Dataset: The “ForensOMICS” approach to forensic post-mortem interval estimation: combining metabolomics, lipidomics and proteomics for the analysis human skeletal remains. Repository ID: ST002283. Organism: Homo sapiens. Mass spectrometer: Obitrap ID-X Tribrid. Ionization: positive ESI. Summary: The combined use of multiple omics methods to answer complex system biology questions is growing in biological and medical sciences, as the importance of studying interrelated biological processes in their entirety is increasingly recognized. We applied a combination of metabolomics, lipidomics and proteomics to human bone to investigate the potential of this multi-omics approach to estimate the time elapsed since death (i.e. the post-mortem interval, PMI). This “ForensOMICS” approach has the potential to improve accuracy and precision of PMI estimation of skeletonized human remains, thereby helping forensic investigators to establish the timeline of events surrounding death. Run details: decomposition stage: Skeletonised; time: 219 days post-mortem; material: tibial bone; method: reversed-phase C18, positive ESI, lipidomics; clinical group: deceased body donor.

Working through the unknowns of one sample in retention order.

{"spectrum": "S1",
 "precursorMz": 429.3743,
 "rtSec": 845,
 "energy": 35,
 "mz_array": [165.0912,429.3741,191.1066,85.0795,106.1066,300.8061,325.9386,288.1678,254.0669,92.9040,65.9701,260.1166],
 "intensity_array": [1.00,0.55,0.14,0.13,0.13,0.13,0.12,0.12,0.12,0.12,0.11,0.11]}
Best ion formula, uncertain: C29H49O2+. A better scan would help confirm this. Estimated probability 0.86.
Assigned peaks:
165.0912 = C10H13O2+
191.1066 = C12H15O2+
429.3741 = precursor

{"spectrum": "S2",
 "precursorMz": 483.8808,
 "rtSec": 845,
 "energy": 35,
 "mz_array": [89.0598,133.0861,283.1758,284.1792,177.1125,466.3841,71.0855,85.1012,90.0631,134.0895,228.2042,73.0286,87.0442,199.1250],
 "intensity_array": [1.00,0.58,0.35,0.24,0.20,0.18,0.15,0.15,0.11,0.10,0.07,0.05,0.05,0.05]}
By mass alone: 89.0598 C4H9O2+, 87.0442 C4H7O2+, 85.1012 C6H13+, 73.0286 C3H5O2+, 71.0855 C5H11+. Commonly read as 89.0598 (polyethylene glycol unit), though other structures fit. The spectrum may be mixed.

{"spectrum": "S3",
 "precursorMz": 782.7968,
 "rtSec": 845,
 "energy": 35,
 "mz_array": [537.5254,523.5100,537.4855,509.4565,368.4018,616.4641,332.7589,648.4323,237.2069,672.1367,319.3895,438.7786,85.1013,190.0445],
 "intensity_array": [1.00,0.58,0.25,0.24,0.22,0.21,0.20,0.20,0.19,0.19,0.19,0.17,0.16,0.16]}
By mass alone: 85.1013 C6H13+.

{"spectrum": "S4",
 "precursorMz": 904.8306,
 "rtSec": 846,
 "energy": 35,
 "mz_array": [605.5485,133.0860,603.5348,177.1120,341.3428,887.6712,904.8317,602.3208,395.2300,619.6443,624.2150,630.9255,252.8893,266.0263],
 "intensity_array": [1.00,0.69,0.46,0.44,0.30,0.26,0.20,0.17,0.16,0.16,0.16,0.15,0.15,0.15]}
Not annotated.

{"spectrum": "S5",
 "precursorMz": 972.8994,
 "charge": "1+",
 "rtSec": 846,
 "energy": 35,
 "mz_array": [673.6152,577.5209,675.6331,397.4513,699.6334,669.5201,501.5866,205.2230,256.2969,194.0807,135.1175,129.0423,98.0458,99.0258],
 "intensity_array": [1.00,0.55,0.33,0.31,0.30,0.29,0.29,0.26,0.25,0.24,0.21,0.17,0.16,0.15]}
Ion formula C62H118NO6+; adduct and structure open.

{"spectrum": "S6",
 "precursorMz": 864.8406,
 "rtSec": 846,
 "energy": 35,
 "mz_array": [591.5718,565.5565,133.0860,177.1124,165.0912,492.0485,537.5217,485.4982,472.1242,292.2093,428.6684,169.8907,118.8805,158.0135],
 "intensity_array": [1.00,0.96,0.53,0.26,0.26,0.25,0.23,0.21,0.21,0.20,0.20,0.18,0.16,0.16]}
Best ion formula, uncertain: C55H110NO5+.
Assigned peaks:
165.0912 = C10H13O2+
565.5565 = C37H73O3+
591.5718 = C39H75O3+

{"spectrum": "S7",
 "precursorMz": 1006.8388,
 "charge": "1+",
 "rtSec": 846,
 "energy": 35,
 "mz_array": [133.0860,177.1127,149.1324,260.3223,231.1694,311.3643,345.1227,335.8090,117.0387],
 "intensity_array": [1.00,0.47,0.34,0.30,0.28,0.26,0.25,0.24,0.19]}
By mass alone: 149.1324 C11H17+.

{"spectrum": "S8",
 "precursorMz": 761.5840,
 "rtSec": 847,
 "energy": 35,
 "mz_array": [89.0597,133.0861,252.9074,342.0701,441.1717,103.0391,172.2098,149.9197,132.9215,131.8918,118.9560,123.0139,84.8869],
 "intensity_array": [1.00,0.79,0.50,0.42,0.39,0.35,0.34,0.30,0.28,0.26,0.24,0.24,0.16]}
By mass alone: 103.0391 C4H7O3+, 89.0597 C4H9O2+. Commonly read as 89.0597 (polyethylene glycol unit), though other structures fit. The spectrum may be mixed.

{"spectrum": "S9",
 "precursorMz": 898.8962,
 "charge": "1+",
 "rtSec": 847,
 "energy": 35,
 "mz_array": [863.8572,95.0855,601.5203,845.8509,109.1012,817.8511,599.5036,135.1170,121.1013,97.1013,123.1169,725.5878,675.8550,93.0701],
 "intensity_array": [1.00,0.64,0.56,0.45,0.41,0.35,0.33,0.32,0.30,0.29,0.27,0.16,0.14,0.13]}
Ion C60H116NO3+, likely [M+NH4]+ of C60H112O3; structure open. Estimated probability 0.82.
Assigned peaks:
93.0701 = C7H9+
95.0855 = C7H11+
97.1013 = C7H13+
109.1012 = C8H13+
121.1013 = C9H13+
123.1169 = C9H15+
135.1170 = C10H15+
817.8511 = C59H109+ loss of CH7NO3
845.8509 = C60H109O+ loss of 2 H2O + NH3
863.8572 = C60H111O2+ loss of H2O + NH3

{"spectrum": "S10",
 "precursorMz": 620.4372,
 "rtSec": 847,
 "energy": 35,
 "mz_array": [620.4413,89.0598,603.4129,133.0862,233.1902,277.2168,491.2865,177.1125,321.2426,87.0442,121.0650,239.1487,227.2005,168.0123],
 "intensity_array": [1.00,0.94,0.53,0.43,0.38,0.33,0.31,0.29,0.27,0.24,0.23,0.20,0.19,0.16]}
By mass alone: 121.0650 C8H9O+, 89.0598 C4H9O2+, 87.0442 C4H7O2+. Commonly read as 89.0598 (polyethylene glycol unit), though other structures fit.

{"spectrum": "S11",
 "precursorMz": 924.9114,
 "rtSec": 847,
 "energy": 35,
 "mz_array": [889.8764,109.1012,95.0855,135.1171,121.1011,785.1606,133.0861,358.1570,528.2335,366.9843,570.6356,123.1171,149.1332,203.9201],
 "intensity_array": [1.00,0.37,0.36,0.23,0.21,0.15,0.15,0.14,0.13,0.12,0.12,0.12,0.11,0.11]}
By mass alone: 135.1171 C10H15+, 123.1171 C9H15+, 121.1011 C9H13+, 109.1012 C8H13+, 95.0855 C7H11+.

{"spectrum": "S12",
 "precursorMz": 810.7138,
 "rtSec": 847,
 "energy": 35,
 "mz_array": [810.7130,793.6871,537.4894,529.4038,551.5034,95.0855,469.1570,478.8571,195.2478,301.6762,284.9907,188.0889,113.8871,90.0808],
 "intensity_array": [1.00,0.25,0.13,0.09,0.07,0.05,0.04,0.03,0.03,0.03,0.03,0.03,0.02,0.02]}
Losses from the precursor: NH3 to 793.6871. By mass alone: 95.0855 C7H11+. The spectrum may be mixed.

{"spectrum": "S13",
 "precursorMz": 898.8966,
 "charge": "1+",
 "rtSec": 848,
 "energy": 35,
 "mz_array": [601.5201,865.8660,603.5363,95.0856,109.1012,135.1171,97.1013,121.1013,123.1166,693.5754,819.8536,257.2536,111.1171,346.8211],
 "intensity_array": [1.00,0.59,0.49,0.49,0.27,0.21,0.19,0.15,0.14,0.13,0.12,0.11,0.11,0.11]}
Ion formula C60H116NO3+; adduct and structure open. A better scan would help confirm this.

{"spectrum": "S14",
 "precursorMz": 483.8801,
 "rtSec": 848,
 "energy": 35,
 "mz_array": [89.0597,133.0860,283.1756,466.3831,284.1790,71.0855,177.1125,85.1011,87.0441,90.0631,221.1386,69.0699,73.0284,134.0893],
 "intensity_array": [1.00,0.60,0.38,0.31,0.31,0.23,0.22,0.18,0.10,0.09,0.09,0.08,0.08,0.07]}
By mass alone: 89.0597 C4H9O2+, 87.0441 C4H7O2+, 85.1011 C6H13+, 73.0284 C3H5O2+, 71.0855 C5H11+, 69.0699 C5H9+. Commonly read as 89.0597 (polyethylene glycol unit), though other structures fit. The spectrum may be mixed.

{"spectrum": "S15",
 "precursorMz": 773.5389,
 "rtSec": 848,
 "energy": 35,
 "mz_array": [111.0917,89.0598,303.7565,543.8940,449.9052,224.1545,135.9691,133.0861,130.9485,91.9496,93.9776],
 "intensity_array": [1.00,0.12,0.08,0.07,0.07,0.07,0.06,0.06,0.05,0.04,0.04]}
By mass alone: 111.0917 C6H11N2+, 89.0598 C4H9O2+. The spectrum may be mixed.
